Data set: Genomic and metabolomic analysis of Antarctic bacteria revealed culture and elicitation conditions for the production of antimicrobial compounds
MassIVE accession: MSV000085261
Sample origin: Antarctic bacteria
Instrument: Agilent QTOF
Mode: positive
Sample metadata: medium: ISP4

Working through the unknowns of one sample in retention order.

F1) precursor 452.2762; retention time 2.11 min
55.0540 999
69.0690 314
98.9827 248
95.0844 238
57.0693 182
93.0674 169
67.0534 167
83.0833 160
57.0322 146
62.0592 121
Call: Ion C21H43NO7P+, likely [M+H]+ of C21H42NO7P; structure open. Likely class: Glycerophospholipids.
Fragment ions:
55.0540 C4H7+
57.0322 C3H5O+
57.0693 C4H9+
62.0592 C2H8NO+
67.0534 C5H7+
69.0690 C5H9+
95.0844 C7H11+
98.9827 H4O4P+

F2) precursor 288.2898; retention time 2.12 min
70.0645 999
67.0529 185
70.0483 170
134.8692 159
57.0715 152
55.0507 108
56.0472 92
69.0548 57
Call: Best ion formula, uncertain: C17H38NO2+.
Fragment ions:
67.0529 C5H7+

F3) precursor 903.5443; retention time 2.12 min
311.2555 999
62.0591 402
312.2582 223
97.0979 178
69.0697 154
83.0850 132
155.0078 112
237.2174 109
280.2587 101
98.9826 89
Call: Tentatively the lipid LPE 16:1 (C21H42NO7P, [2M+H]+). Another ion of the same compound would help confirm this.
Fragment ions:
62.0591 C2H8NO+
69.0697 C5H9+
83.0850 C6H11+
98.9826 H4O4P+
155.0078 C5H3N2O4+
311.2555 C19H35O3+

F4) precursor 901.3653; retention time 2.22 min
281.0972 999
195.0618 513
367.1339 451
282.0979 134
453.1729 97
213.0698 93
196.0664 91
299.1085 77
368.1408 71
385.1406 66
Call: Likely CC(O)CC(=O)OC(C)CC(=O)OC(C)CC(=O)OC(C)CC(=O)OC(C)CC(=O)OC(C)CC(=O)OC(C)CC(=O)OC(C)CC(=O)OC(C)CC(=O)OC(C)CC(=O)O (C40H62O21, [M+Na]+).
Structure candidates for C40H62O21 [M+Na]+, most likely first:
CC(O)CC(=O)OC(C)CC(=O)OC(C)CC(=O)OC(C)CC(=O)OC(C)CC(=O)OC(C)CC(=O)OC(C)CC(=O)OC(C)CC(=O)OC(C)CC(=O)OC(C)CC(=O)O 0.74
none of these 0.26
Fragment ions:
195.0618 C8H12NaO4+
213.0698 C17H9+

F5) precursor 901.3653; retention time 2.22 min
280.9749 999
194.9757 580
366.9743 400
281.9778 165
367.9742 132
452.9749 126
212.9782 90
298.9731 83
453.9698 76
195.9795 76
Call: Likely CC(O)CC(=O)OC(C)CC(=O)OC(C)CC(=O)OC(C)CC(=O)OC(C)CC(=O)OC(C)CC(=O)OC(C)CC(=O)OC(C)CC(=O)OC(C)CC(=O)OC(C)CC(=O)O (C40H62O21, [M+Na]+). Likely class: Carboxylic acids and derivatives. A better scan would help confirm this.
Structure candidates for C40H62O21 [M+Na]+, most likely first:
CC(O)CC(=O)OC(C)CC(=O)OC(C)CC(=O)OC(C)CC(=O)OC(C)CC(=O)OC(C)CC(=O)OC(C)CC(=O)OC(C)CC(=O)OC(C)CC(=O)OC(C)CC(=O)O 0.72
none of these 0.28
Fragment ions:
298.9731 C3H7O16+

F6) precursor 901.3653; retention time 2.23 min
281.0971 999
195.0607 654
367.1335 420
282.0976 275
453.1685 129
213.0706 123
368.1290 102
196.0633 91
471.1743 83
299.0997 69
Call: Likely CC(O)CC(=O)OC(C)CC(=O)OC(C)CC(=O)OC(C)CC(=O)OC(C)CC(=O)OC(C)CC(=O)OC(C)CC(=O)OC(C)CC(=O)OC(C)CC(=O)OC(C)CC(=O)O (C40H62O21, [M+Na]+). Likely class: Carboxylic acids and derivatives.
Structure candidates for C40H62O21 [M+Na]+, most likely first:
CC(O)CC(=O)OC(C)CC(=O)OC(C)CC(=O)OC(C)CC(=O)OC(C)CC(=O)OC(C)CC(=O)OC(C)CC(=O)OC(C)CC(=O)OC(C)CC(=O)OC(C)CC(=O)O 0.74
none of these 0.26
Fragment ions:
195.0607 C8H12NaO4+

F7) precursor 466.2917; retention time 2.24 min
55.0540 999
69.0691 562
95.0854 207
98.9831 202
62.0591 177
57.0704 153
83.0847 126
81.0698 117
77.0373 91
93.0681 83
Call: Ion C22H45NO7P+, likely [M+H]+ of C22H44NO7P; structure open. Likely class: Glycerophospholipids.
Fragment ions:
55.0540 C4H7+
57.0704 C4H9+
62.0591 C2H8NO+
69.0691 C5H9+
77.0373 C6H5+
81.0698 C6H9+
83.0847 C6H11+
93.0681 C7H9+
95.0854 C7H11+
98.9831 H4O4P+

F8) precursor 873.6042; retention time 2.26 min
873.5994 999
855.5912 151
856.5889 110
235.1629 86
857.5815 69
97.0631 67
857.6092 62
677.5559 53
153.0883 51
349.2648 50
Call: Neutral losses: H2O to 855.5912. No formula scored well. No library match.

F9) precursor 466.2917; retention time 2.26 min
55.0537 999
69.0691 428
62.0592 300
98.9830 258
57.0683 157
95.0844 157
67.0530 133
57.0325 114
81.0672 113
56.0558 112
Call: Ion C22H45NO7P+, likely [M+H]+ of C22H44NO7P; structure open. Likely class: Glycerophospholipids.
Fragment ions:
55.0537 C4H7+
57.0325 C3H5O+
57.0683 C4H9+
62.0592 C2H8NO+
67.0530 C5H7+
69.0691 C5H9+
95.0844 C7H11+
98.9830 H4O4P+

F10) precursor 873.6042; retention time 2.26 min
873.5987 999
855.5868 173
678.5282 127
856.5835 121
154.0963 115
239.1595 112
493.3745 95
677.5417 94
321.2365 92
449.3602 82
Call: Neutral losses: NH3 to 856.5835. No formula scored well. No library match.

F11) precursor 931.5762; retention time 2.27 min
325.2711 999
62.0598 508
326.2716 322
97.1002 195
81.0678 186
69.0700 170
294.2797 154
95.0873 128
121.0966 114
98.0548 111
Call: Tentatively the lipid LPE 17:1 (C22H44NO7P, [2M+H]+). Another ion of the same compound would help confirm this.
Fragment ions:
62.0598 C2H8NO+
69.0700 C5H9+
97.1002 C7H13+
121.0966 C4H13N2O2+
294.2797 C19H36NO+
325.2711 C20H37O3+

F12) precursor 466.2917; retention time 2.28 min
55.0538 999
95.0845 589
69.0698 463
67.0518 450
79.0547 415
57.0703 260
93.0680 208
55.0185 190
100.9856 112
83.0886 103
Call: Best ion formula, uncertain: C22H45NO7P+.
Fragment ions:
55.0185 C3H3O+
55.0538 C4H7+
57.0703 C4H9+
69.0698 C5H9+
79.0547 C6H7+
93.0680 C7H9+
95.0845 C7H11+
100.9856 C3HO4+

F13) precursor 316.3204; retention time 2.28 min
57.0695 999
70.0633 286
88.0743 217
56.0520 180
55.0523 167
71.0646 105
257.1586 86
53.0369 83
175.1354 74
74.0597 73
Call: [M+H]+ of C19H41NO2; a weak lead is 2-[2-hydroxyethyl(pentadecyl)amino]ethanol, CCCCCCCCCCCCCCCN(CCO)CCO or something close to it.
Structure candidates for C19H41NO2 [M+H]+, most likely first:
2-[2-hydroxyethyl(pentadecyl)amino]ethanol, CCCCCCCCCCCCCCCN(CCO)CCO 0.52
none of these 0.48
Fragment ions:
53.0369 C4H5+
57.0695 C4H9+
70.0633 C4H8N+
74.0597 C3H8NO+
88.0743 C4H10NO+

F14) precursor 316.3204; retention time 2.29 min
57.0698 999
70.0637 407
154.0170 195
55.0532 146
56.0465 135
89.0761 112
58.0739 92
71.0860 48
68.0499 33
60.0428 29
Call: [M+H]+ of C19H41NO2; a weak lead is 2-[2-hydroxyethyl(pentadecyl)amino]ethanol, CCCCCCCCCCCCCCCN(CCO)CCO or something close to it. Likely class: Organonitrogen compounds.
Structure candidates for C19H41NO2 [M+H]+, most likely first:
2-[2-hydroxyethyl(pentadecyl)amino]ethanol, CCCCCCCCCCCCCCCN(CCO)CCO 0.54
none of these 0.46
Fragment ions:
55.0532 C4H7+
57.0698 C4H9+
70.0637 C4H8N+
71.0860 C5H11+

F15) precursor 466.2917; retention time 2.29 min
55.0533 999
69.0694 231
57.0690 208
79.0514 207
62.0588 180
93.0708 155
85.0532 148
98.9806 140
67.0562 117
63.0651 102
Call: Ion C22H45NO7P+, likely [M+H]+ of C22H44NO7P; structure open. Likely class: Glycerophospholipids.
Fragment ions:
55.0533 C4H7+
57.0690 C4H9+
62.0588 C2H8NO+
69.0694 C5H9+
93.0708 C7H9+

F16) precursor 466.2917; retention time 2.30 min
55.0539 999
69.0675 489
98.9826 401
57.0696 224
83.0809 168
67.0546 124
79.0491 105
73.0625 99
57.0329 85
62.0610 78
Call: Best ion formula, uncertain: C22H45NO7P+.
Fragment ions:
55.0539 C4H7+
57.0329 C3H5O+
57.0696 C4H9+
62.0610 C2H8NO+
67.0546 C5H7+
98.9826 H4O4P+

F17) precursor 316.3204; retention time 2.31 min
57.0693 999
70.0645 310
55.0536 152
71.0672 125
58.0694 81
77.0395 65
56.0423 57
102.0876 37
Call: [M+H]+ of C19H41NO2; a weak lead is 2-[2-hydroxyethyl(pentadecyl)amino]ethanol, CCCCCCCCCCCCCCCN(CCO)CCO or something close to it. Likely class: Organonitrogen compounds.
Structure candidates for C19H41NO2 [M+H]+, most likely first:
2-[2-hydroxyethyl(pentadecyl)amino]ethanol, CCCCCCCCCCCCCCCN(CCO)CCO 0.54
none of these 0.46
Fragment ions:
55.0536 C4H7+
57.0693 C4H9+
70.0645 C4H8N+

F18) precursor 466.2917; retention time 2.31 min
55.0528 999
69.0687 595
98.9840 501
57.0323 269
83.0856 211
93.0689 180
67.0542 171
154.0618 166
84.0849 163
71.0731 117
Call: Ion C22H45NO7P+, likely [M+H]+ of C22H44NO7P; structure open. Likely class: Glycerophospholipids.
Fragment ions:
55.0528 C4H7+
57.0323 C3H5O+
67.0542 C5H7+
69.0687 C5H9+
83.0856 C6H11+
93.0689 C7H9+
98.9840 H4O4P+
154.0618 C4H13NO3P+

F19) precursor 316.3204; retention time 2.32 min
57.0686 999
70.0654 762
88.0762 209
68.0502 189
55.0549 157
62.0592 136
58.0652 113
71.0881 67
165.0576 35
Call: [M+H]+ of C19H41NO2; a weak lead is 2-[2-hydroxyethyl(pentadecyl)amino]ethanol, CCCCCCCCCCCCCCCN(CCO)CCO or something close to it. Likely class: Organonitrogen compounds.
Structure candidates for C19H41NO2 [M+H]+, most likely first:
2-[2-hydroxyethyl(pentadecyl)amino]ethanol, CCCCCCCCCCCCCCCN(CCO)CCO 0.55
none of these 0.45
Fragment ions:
55.0549 C4H7+
57.0686 C4H9+
58.0652 C3H8N+
62.0592 C2H8NO+
68.0502 C4H6N+
70.0654 C4H8N+
88.0762 C4H10NO+

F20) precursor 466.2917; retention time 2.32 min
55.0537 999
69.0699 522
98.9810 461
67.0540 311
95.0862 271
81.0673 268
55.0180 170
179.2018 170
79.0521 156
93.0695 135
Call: Best ion formula, uncertain: C22H45NO7P+. Likely class: Glycerophospholipids.
Fragment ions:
55.0180 C3H3O+
55.0537 C4H7+
67.0540 C5H7+
69.0699 C5H9+
93.0695 C7H9+
95.0862 C7H11+

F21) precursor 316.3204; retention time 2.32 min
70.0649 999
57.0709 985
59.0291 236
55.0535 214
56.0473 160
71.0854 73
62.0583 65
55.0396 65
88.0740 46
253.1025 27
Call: [M+H]+ of C19H41NO2; a weak lead is 2-[2-hydroxyethyl(pentadecyl)amino]ethanol, CCCCCCCCCCCCCCCN(CCO)CCO or something close to it. Likely class: Organonitrogen compounds.
Structure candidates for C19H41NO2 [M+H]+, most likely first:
2-[2-hydroxyethyl(pentadecyl)amino]ethanol, CCCCCCCCCCCCCCCN(CCO)CCO 0.55
none of these 0.45
Fragment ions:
55.0535 C4H7+
57.0709 C4H9+
62.0583 C2H8NO+
70.0649 C4H8N+
71.0854 C5H11+
88.0740 C4H10NO+

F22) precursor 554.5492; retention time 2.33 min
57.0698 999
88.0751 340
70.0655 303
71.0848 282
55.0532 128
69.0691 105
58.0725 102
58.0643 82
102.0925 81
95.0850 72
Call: Best ion formula, uncertain: C35H72NO3+.
Fragment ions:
55.0532 C4H7+
57.0698 C4H9+
69.0691 C5H9+
71.0848 C5H11+
95.0850 C7H11+

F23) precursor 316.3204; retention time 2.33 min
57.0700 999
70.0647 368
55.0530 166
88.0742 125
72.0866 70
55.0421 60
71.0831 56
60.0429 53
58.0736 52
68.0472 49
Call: [M+H]+ of C19H41NO2; a weak lead is 2-[2-hydroxyethyl(pentadecyl)amino]ethanol, CCCCCCCCCCCCCCCN(CCO)CCO or something close to it. Likely class: Organonitrogen compounds.
Structure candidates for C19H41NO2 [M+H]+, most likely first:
2-[2-hydroxyethyl(pentadecyl)amino]ethanol, CCCCCCCCCCCCCCCN(CCO)CCO 0.55
none of these 0.45
Fragment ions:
55.0530 C4H7+
57.0700 C4H9+
60.0429 C2H6NO+
70.0647 C4H8N+
88.0742 C4H10NO+

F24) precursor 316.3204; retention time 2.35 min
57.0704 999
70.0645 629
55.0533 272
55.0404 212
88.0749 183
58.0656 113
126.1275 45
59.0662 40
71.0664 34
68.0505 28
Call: [M+H]+ of C19H41NO2; a weak lead is 2-[2-hydroxyethyl(pentadecyl)amino]ethanol, CCCCCCCCCCCCCCCN(CCO)CCO or something close to it. Likely class: Organonitrogen compounds.
Structure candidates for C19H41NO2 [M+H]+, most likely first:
2-[2-hydroxyethyl(pentadecyl)amino]ethanol, CCCCCCCCCCCCCCCN(CCO)CCO 0.55
none of these 0.45
Fragment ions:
55.0533 C4H7+
57.0704 C4H9+
58.0656 C3H8N+
70.0645 C4H8N+
88.0749 C4H10NO+
126.1275 C8H16N+

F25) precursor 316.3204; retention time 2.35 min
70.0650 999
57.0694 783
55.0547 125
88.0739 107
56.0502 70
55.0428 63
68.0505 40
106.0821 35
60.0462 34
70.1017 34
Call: [M+H]+ of C19H41NO2; a weak lead is 2-[2-hydroxyethyl(pentadecyl)amino]ethanol, CCCCCCCCCCCCCCCN(CCO)CCO or something close to it.
Structure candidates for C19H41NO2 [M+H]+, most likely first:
2-[2-hydroxyethyl(pentadecyl)amino]ethanol, CCCCCCCCCCCCCCCN(CCO)CCO 0.56
none of these 0.44
Fragment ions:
55.0547 C4H7+
56.0502 C3H6N+
57.0694 C4H9+
68.0505 C4H6N+
70.0650 C4H8N+
88.0739 C4H10NO+

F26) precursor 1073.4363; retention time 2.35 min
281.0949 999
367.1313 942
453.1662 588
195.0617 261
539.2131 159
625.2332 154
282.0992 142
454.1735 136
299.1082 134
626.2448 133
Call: Ion C48H74NaO25+, likely [M+Na]+ of C48H74O25; structure open. Likely class: Carboxylic acids and derivatives.
Structure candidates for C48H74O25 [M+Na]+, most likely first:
CC(O)CC(=O)OC(C)CC(=O)OC(C)CC(=O)OC(C)CC(=O)OC(C)CC(=O)OC(C)CC(=O)OC(C)CC(=O)OC(C)CC(=O)OC(C)CC(=O)OC(C)CC(=O)OC(C)CC(=O)OC(C)CC(=O)O (in silico) 0.22
none of these 0.78
Fragment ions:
195.0617 C8H12NaO4+

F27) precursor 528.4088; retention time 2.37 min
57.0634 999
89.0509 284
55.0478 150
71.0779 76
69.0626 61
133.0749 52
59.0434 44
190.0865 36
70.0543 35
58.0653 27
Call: Best ion formula, uncertain: C26H58NO9+. A better scan would help confirm this. Much of the strong signal is not assigned to this ion.

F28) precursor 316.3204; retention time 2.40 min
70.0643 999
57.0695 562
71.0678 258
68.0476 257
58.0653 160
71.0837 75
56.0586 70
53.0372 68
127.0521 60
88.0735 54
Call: Best ion formula, uncertain: C19H42NO2+.
Fragment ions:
53.0372 C4H5+
57.0695 C4H9+
71.0837 C5H11+

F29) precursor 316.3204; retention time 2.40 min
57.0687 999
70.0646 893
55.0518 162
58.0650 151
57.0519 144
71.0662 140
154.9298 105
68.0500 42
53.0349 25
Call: [M+H]+ of C19H41NO2; a weak lead is 2-[2-hydroxyethyl(pentadecyl)amino]ethanol, CCCCCCCCCCCCCCCN(CCO)CCO or something close to it. Likely class: Organonitrogen compounds.
Structure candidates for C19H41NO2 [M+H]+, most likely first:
2-[2-hydroxyethyl(pentadecyl)amino]ethanol, CCCCCCCCCCCCCCCN(CCO)CCO 0.54
none of these 0.46
Fragment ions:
57.0687 C4H9+
58.0650 C3H8N+
68.0500 C4H6N+
70.0646 C4H8N+

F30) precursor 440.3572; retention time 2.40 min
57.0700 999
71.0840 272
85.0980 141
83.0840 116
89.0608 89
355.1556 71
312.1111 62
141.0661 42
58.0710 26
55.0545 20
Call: Ion C22H50NO7+, likely [M+NH4]+ of C22H46O7; structure open.
Structure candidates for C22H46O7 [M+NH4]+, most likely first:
CCCCCCCCCCOCCOCCOCCOCCOCCOCCO 0.50
none of these 0.50
Fragment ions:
57.0700 C4H9+
71.0840 C5H11+
83.0840 C6H11+
89.0608 C4H9O2+
